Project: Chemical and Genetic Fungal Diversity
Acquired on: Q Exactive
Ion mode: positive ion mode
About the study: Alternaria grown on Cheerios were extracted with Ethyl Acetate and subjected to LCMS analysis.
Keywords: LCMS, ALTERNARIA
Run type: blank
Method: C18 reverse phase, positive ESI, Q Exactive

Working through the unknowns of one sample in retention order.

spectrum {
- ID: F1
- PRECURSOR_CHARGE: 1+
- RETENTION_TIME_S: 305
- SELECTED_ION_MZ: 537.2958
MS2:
75.0441 / 4 [C3H7O2+] | 107.0491 / 2 [C7H7O+] | 123.0552 / 25 [C6H7N2O+] | 131.1066 / 3 [C7H15O2+] | 135.0804 / 32 [C9H11O+] | 136.0631 / 5 [C7H8N2O+•] | 136.0839 / 1 | 149.0961 / 3 [C10H13O+]
167.0576 / 1 | 173.0960 / 2 [C12H13O+] | 179.0814 / 4 [C9H11N2O2+] | 191.1066 / 4 [C12H15O2+] | 265.1796 / 3 [C16H25O3+] | 537.2956 / 100 [C31H41N2O6+ (precursor)]
}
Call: Tentative composition C31H41N2O6+. (p = 0.58)

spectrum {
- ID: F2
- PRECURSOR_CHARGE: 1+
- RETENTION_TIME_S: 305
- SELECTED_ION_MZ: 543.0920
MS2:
175.0387 / 10 [C10H7O3+] | 177.0882 / 5 | 203.0338 / 59 [C11H7O4+] | 245.0443 / 100 [C13H9O5+] | 246.0477 / 7 | 279.0284 / 6 | 297.0388 / 13 [C16H9O6+] | 298.0465 / 13 [C16H10O6+•]
299.0540 / 6 [C16H11O6+] | 325.0339 / 32 [C17H9O7+] | 455.0757 / 14 [C26H15O8+] | 483.0708 / 6 [C27H15O9+] | 515.0970 / 6 [C28H19O10+] | 543.0917 / 8 [C29H19O11+ (precursor)]
}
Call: Ion C29H19O11+, likely [M+H]+ of C29H18O11; structure open. (p = 0.89)

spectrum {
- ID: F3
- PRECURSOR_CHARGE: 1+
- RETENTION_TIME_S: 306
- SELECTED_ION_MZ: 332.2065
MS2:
95.0491 / 62 [C6H7O+] | 95.0855 / 46 [C7H11+] | 109.1012 / 100 [C8H13+] | 113.0596 / 100 [C6H9O2+] | 121.1011 / 39 [C9H13+] | 123.0440 / 49 [C7H7O2+] | 135.1167 / 44 [C10H15+] | 141.0546 / 52 [C7H9O3+]
163.0728 / 52 | 191.1794 / 43 [C14H23+] | 286.0588 / 38 | 291.0639 / 62 | 295.2050 / 47 | 313.2155 / 65
}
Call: Tentative composition C16H30NO6+. (p = 0.63)

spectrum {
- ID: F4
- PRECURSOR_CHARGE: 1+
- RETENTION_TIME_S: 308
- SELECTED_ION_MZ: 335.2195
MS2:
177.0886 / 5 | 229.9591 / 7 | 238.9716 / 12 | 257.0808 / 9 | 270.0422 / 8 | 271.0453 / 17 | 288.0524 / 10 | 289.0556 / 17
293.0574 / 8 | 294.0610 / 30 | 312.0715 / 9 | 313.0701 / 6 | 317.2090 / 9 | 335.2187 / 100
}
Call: Ion C18H32NaO4+, likely [M+Na]+ of C18H32O4; structure open.

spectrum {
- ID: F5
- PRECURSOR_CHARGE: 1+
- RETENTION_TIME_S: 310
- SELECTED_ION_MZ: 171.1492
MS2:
57.0702 / 12 [C4H9+] | 72.0444 / 37 [C3H6NO+] | 83.0855 / 15 [C6H11+] | 89.0709 / 72 [C3H9N2O+] | 100.1121 / 15 [C6H14N+] | 107.0855 / 9 [C8H11+] | 109.1011 / 9 [C8H13+] | 125.0597 / 9
130.0499 / 17 | 130.9663 / 10 | 135.0804 / 9 | 148.9770 / 30 | 153.0909 / 14 | 171.1490 / 100 [C9H19N2O+ (precursor)]
}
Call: Ion C9H19N2O+, likely [M+H]+ of C9H18N2O; structure open. (p = 0.82)

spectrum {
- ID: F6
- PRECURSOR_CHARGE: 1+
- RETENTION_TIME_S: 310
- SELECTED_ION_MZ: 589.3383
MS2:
85.0283 / 11 [C4H5O2+] | 85.0649 / 5 [C5H9O+] | 113.0596 / 9 [C6H9O2+] | 131.0854 / 8 [C10H11+] | 173.0959 / 9 [C12H13O+] | 267.1742 / 100 [C19H23O+] | 268.1783 / 8 | 297.2220 / 6 [C21H29O+]
351.2305 / 14 [C24H31O2+] | 391.2636 / 6 [C27H35O2+] | 409.2731 / 48 [C27H37O3+] | 410.2793 / 6 | 427.2838 / 33 [C27H39O4+] | 589.3364 / 27 [C33H49O9+ (precursor)]
}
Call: Ion C33H49O9+, likely [M+H]+ of C33H48O9; structure open. (p = 0.89)

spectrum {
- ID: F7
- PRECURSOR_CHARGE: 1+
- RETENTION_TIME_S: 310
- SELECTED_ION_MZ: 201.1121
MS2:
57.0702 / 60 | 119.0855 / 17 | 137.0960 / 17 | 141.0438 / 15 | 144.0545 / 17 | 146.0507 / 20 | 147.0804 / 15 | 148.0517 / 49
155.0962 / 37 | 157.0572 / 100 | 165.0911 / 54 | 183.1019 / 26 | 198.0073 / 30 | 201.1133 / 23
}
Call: Ion C10H17O4+, likely [M+H]+ of C10H16O4; structure open.

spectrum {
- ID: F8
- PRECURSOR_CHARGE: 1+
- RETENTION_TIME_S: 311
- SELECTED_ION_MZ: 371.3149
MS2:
55.0545 / 11 [C4H7+] | 57.0701 / 20 [C4H9+ (piece *CCCC)] | 69.0699 / 6 [C5H9+] | 71.0856 / 31 [C5H11+] | 81.0700 / 10 [C6H9+] | 83.0489 / 7 [C5H7O+] | 95.0854 / 11 [C7H11+] | 97.1011 / 7 [C7H13+]
101.0597 / 53 [C5H9O2+] | 109.1013 / 6 [C8H13+] | 111.0440 / 49 [C6H7O2+] | 129.0546 / 83 [C6H9O3+] | 147.0651 / 100 [C6H11O4+] | 331.1877 / 73
}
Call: [M+H]+ of C22H42O4, probably Di(2-ethylhexyl) adipate, CCCCC(CC)COC(=O)CCCCC(=O)OCC(CC)CCCC. Class: Fatty Acyls. (p = 0.86).
Candidates for C22H42O4 [M+H]+, with the chance of each: Di(2-ethylhexyl) adipate, CCCCC(CC)COC(=O)CCCCC(=O)OCC(CC)CCCC: 86%; other: 14%

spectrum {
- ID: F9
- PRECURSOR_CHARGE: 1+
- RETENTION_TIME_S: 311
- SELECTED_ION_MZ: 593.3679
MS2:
85.0284 / 8 [C4H5O2+] | 107.0855 / 5 [C8H11+] | 121.1012 / 8 [C9H13+] | 147.1166 / 6 [C11H15+] | 157.1011 / 11 [C12H13+] | 159.1167 / 6 [C12H15+] | 253.1949 / 43 [C19H25+] | 271.2055 / 100 [C19H27O+]
272.2090 / 11 | 355.2626 / 11 [C24H35O2+] | 413.3046 / 43 [C27H41O3+] | 414.3076 / 6 | 431.3150 / 37 [C27H43O4+] | 432.3183 / 6
}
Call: [M+H]+ of C33H52O9; a weak lead is CC1C2C(CC3C4CC=C5CC(O)CCC5(C)C4CCC32C)OC12CCC(C)(COC1OC(CO)C(O)C(O)C1O)O2 or something close to it. (p = 0.50)

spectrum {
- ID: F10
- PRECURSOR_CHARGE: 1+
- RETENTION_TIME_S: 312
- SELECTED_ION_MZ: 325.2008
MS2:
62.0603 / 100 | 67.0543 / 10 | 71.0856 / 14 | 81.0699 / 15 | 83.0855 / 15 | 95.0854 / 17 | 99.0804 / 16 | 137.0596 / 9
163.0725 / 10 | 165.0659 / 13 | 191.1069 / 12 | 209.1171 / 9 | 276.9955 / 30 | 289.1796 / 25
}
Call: Ion formula C18H29O5+; adduct and structure open. Some main peaks are unassigned, so the spectrum may be mixed.

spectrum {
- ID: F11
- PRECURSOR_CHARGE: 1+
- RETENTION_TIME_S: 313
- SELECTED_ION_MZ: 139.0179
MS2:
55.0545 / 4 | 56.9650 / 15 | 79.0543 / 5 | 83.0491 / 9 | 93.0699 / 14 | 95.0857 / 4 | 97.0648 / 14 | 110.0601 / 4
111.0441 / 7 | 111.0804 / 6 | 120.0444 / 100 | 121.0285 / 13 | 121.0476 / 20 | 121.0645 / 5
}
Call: Reads as calcium adduct ion (CaC4H7N2O+). This scan alone may not settle the call. (p = 0.77)

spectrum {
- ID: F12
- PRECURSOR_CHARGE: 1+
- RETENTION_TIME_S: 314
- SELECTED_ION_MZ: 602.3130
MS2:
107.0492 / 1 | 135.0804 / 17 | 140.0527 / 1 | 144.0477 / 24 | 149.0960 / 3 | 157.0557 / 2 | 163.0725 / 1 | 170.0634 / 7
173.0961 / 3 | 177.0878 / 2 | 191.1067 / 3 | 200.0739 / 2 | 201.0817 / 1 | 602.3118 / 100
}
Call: By mass alone: 149.0960 C10H13O+, 135.0804 C9H11O+, 107.0492 C7H7O+.

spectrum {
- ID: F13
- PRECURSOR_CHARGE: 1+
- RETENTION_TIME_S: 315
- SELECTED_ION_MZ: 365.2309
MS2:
81.0700 / 11 [C6H9+] | 95.0856 / 11 [C7H11+] | 109.1012 / 12 [C8H13+] | 121.1011 / 12 [C9H13+] | 123.0438 / 14 [C7H7O2+] | 141.0546 / 9 [C7H9O3+] | 168.1018 / 21 | 189.1639 / 17 [C14H21+]
198.1125 / 100 | 306.2065 / 19 | 311.1996 / 12 [C21H27O2+] | 329.2108 / 32 [C21H29O3+] | 347.2208 / 25 [C21H31O4+] | 365.2302 / 19 [C21H33O5+ (precursor)]
}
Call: Ion C21H33O5+, likely [M+H]+ of C21H32O5; structure open. (p = 0.94)

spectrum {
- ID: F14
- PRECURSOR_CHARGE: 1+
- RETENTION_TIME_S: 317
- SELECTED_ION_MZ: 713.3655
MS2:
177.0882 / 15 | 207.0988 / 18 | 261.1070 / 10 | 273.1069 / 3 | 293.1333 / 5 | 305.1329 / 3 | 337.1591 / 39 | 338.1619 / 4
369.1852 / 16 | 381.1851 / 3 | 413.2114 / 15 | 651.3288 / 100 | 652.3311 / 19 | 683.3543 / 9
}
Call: Not annotated.

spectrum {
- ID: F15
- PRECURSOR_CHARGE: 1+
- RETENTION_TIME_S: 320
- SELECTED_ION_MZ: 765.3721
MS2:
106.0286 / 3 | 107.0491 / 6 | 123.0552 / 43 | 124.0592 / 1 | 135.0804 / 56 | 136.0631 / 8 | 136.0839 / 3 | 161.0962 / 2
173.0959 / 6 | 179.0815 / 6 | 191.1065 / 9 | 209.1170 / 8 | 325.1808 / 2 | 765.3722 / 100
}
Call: By mass alone: 135.0804 C9H11O+, 123.0552 C6H7N2O+, 107.0491 C7H7O+.
